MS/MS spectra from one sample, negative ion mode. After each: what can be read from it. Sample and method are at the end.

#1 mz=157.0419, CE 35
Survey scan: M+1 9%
abundant (33-100%): 65.9981 [C3NO- (loss of C3H6FNO)]	113.0151 [C4H2FN2O- (loss of C2H4O)]
less abundant (8-33%): 50.0032 [C3N- (loss of C3H6FNO2)]	59.0134 [C2H3O2- (loss of C4H3FN2)]	70.0094 [C3HFN- (loss of C3H5NO2)]	97.9309	114.9335
low abundance (0-8%): 41.9981 [CNO- (loss of C5H6FNO)]	67.0298 [C3H3N2- (loss of C3H3FO2)]	157.0412 [precursor]
Result: Tentative composition C6H6FN2O2-. RT 110 s.

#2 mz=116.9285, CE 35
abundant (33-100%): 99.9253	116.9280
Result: Reads as inorganic or metal-containing ion. This scan alone may not settle the call. RT 113 s.

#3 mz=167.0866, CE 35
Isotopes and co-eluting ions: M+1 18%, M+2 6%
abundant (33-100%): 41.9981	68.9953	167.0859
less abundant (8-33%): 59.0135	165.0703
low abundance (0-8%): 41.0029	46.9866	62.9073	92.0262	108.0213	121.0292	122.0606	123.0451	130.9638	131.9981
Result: Tentative composition C13H11-. RT 110 s.

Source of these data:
Organism or sample type: Homo sapiens
Instrument: Thermo Orbitrap Fusion Lumos Tribrid
Sample: treatment: CD19 CAR T cell therapy; method: HILIC negative; time: day 28 after CAR T infusion; material: bone marrow serum; clinical group: leukemia, short-term responder to CD19 CAR T therapy; outcome: Short term responders
Project: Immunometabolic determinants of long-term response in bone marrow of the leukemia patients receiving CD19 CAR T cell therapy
